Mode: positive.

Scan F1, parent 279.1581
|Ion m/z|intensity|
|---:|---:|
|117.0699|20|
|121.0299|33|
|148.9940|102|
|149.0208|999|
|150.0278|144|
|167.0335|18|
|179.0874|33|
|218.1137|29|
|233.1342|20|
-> Tentative composition C16H23O4+. This spectrum alone may not be enough to confirm it. Much of the strong signal is not assigned to this ion. Retention time: 0.1 min.

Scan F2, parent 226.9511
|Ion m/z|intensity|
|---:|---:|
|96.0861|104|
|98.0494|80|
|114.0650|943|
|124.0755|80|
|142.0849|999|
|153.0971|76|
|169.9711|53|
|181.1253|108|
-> No confident match or formula. Retention time: 0.3 min.

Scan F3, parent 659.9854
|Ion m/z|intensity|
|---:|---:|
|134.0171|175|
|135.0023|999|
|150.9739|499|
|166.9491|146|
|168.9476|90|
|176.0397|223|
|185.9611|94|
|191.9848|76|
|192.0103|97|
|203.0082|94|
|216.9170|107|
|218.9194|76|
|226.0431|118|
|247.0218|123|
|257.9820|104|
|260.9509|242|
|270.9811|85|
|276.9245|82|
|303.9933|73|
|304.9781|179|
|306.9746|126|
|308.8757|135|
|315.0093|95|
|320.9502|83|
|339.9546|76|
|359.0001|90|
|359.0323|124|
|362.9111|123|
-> Reads as inorganic or metal-containing ion. This scan alone may not settle the call. Retention time: 0.3 min.

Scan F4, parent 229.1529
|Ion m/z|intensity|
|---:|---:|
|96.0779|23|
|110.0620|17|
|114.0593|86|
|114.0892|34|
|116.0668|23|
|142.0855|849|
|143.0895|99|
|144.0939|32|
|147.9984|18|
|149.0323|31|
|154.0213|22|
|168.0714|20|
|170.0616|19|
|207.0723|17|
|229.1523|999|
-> Tentative composition C11H21N2O3+. This scan alone may not settle the call. Retention time: 0.4 min.
Fragment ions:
- 142.0855 C7H12NO2+ (loss of C4H9NO)
- 229.1523 C11H21N2O3+ precursor
Ranked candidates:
- Tmap, CC(C(=O)N1CCCC1C(=O)[O-])[N+](C)(C)C as [M]+ (0.30)
- C[N+](C)(C)CCC(=O)N1CCCC1C(=O)O as [M]+ (in silico) (0.04)
- none of these (0.66)

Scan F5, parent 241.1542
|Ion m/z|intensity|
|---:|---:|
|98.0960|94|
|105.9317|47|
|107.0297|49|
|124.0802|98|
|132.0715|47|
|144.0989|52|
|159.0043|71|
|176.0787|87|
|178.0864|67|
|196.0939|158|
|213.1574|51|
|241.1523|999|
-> Tentative composition C12H21N2O3+. Retention time: 0.5 min.

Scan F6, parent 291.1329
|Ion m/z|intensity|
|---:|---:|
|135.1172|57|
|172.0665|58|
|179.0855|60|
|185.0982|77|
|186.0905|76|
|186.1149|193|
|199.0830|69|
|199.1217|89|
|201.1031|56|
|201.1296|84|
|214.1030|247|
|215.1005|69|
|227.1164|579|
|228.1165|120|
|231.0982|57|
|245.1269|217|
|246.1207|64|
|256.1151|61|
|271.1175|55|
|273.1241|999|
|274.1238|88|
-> Ion formula C15H19N2O4+; adduct and structure open. This scan alone may not settle the call. Retention time: 2.3 min.

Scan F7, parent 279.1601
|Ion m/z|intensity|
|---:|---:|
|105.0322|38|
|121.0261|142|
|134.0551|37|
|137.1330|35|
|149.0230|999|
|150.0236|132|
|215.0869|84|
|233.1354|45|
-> Tentative composition C16H23O4+. This scan alone may not settle the call. Retention time: 2.4 min.
Fragment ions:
- 149.0230 C8H5O3+

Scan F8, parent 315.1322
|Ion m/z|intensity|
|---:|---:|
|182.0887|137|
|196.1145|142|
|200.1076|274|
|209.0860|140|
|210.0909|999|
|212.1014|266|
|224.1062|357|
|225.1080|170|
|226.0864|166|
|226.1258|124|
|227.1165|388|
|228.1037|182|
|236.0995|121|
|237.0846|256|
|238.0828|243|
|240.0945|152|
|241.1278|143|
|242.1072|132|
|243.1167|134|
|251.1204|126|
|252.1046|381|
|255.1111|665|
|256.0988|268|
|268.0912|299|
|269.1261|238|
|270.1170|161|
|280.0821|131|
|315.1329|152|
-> C17H19N2O4+; most likely C17H18N2O4 as [M+H]+. No structure assigned. Retention time: 2.5 min.

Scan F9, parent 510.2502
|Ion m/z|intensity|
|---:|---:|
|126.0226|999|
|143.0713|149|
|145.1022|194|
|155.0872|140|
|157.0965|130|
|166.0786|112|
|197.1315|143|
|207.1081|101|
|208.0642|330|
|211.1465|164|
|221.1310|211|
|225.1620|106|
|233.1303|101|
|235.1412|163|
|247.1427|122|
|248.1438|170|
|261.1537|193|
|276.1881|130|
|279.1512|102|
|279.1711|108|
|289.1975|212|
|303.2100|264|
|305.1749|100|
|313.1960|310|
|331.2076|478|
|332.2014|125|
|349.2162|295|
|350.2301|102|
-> Tentative composition C26H40NO7S+. Retention time: 2.6 min.
Fragment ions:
- 143.0713 C10H9N+•
- 155.0872 C9H15S+
- 197.1315 C15H17+
- 211.1465 C16H19+
- 221.1310 C17H17+
- 225.1620 C17H21+
- 233.1303 C18H17+
- 261.1537 C16H23NS+•
- 276.1881 C18H28S+•
- 279.1711 C20H23O+
- 289.1975 C19H29S+
- 303.2100 C23H27+
- 313.1960 C21H29S+
- 331.2076 C21H31OS+
- 350.2301 C20H32NO4+

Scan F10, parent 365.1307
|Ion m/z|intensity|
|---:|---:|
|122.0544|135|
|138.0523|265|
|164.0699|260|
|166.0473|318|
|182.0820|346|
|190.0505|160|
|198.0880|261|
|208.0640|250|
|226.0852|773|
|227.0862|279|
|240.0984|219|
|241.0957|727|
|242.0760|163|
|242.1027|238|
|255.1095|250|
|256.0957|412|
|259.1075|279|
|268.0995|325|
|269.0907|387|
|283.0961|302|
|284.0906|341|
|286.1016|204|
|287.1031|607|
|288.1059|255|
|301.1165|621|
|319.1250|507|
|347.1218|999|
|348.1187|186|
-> Likely calcium adduct ion: CaC17H27NO3S+. Retention time: 2.8 min.

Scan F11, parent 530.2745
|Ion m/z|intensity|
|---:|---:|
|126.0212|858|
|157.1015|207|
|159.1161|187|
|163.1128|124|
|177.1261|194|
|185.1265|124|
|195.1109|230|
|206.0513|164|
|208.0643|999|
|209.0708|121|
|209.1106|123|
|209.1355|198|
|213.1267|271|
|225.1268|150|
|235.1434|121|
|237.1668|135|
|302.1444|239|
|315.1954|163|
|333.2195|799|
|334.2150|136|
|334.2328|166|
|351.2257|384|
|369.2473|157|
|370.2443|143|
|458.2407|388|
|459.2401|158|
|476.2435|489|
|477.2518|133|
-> C26H44NO8S+; most likely C26H43NO8S as [M+H]+. No structure assigned. Likely class: Steroids and steroid derivatives. Retention time: 3.1 min.
Fragment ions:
- 126.0212 C2H8NO3S+
- 159.1161 C12H15+
- 177.1261 C12H17O+
- 209.1355 C13H21S+
- 213.1267 C15H17O+
- 225.1268 C16H17O+
- 237.1668 C15H25S+
- 333.2195 C24H29O+
- 334.2150 C23H28NO+
- 369.2473 C17H37O8+
- 459.2401 C23H39O7S+ (loss of C3H5NO)
- 476.2435 C26H38NO5S+ (loss of 3 H2O)

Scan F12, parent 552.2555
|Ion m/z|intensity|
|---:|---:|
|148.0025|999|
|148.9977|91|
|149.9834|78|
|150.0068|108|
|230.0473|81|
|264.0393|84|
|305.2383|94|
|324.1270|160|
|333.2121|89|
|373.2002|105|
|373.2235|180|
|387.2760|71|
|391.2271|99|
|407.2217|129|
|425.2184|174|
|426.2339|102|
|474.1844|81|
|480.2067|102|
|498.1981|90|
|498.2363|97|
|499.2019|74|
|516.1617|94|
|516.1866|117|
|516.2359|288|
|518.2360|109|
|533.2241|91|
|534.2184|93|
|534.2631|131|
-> C26H43NNaO8S+; most likely C26H43NO8S as [M+Na]+. No structure assigned. This scan alone may not settle the call. Retention time: 3.1 min.
Fragment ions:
- 149.9834 CH5NNaO4S+
- 230.0473 C9H12NO4S+
- 425.2184 C19H37O8S+

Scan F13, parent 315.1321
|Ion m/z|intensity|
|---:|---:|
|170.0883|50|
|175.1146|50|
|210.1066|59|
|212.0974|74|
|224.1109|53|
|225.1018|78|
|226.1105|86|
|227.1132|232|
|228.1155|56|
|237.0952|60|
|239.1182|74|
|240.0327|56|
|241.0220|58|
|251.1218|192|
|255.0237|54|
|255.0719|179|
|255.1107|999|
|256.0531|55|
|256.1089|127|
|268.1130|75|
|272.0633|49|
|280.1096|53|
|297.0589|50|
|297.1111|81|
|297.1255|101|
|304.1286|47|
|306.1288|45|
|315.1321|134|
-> C17H19N2O4+; most likely C17H18N2O4 as [M+H]+. No structure assigned. Retention time: 3.1 min.
Fragment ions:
- 225.1018 C14H13N2O+ (loss of C3H6O3)
- 239.1182 C15H15N2O+ (loss of C2H4O3)
- 255.1107 C15H15N2O2+ (loss of C2H4O2)
- 256.1089 C16H16O3+•
- 315.1321 C17H19N2O4+ precursor
Ranked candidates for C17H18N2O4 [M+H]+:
- DMCM, CCc1c(C(=O)OC)ncc2[nH]c3cc(OC)c(OC)cc3c12 (0.28)
- none of these (0.72)

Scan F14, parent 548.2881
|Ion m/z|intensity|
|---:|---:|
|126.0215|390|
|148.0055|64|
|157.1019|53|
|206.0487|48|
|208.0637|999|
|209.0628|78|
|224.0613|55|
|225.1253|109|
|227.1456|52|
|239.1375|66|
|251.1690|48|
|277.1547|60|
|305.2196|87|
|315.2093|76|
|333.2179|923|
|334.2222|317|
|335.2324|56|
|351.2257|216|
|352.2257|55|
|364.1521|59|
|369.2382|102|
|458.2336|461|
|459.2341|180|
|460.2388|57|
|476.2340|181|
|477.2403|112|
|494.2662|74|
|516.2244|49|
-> Tentative composition C26H46NO9S+. Likely class: Steroids and steroid derivatives. Retention time: 3.2 min.
Fragment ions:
- 126.0215 C2H8NO3S+
- 148.0055 C4H6NO3S+
- 208.0637 C7H14NO4S+
- 209.0628 C11H13O2S+
- 225.1253 C16H17O+
- 227.1456 C13H23OS+
- 333.2179 C24H29O+
- 352.2257 C23H30NO2+
- 369.2382 C24H33O3+
Ranked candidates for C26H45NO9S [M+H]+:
- CC(CCC(=O)NCCS(=O)(=O)O)C1C(O)CC2C3C(O)C(O)C4CC(O)CCC4(C)C3CC(O)C21C (in silico) (0.05)
- CC(CCC(=O)NCCS(=O)(=O)O)C1C(O)CC2C3C(O)CC4CC(O)CC(O)C4(C)C3CC(O)C21C (in silico) (0.04)
- CC(CCC(=O)NCCS(=O)(=O)O)C1C(O)CC2C3C(O)CC4CC(O)C(O)CC4(C)C3CC(O)C21C (in silico) (0.03)
- none of these (0.88)

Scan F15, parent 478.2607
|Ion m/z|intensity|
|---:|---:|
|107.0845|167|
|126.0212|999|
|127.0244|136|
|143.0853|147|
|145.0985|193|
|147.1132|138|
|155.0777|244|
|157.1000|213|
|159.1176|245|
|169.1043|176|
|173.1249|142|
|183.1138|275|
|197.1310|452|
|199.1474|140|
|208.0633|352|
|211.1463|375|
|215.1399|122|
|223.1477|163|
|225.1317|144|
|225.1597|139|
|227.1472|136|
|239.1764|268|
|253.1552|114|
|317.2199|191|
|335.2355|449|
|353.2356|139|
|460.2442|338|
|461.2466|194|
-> [M+H-2H2O]+ of C26H43NO7S; probably CC(CCC(=O)NCCS(=O)(=O)O)C1CCC2C3C(O)CC4CC(O)CCC4(C)C3CC(=O)C12C or a near isomer. Likely class: Steroids and steroid derivatives. Retention time: 3.3 min.
Fragment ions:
- 107.0845 C8H11+
- 126.0212 C2H8NO3S+
- 143.0853 C11H11+
- 157.1000 C12H13+
- 169.1043 C10H17S+
- 197.1310 C15H17+
- 199.1474 C15H19+
- 208.0633 C7H14NO4S+
- 211.1463 C16H19+
- 223.1477 C17H19+
- 335.2355 C24H31O+
Ranked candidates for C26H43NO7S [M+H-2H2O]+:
- CC(CCC(=O)NCCS(=O)(=O)O)C1CCC2C3C(O)CC4CC(O)CCC4(C)C3CC(=O)C12C (0.12)
- none of these (0.88)

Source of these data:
Source given for the study: animalia
MS platform: maXis
Preparation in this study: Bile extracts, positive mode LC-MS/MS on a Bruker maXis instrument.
Method: positive mode LC-MS/MS, maXis
Material: bile
Data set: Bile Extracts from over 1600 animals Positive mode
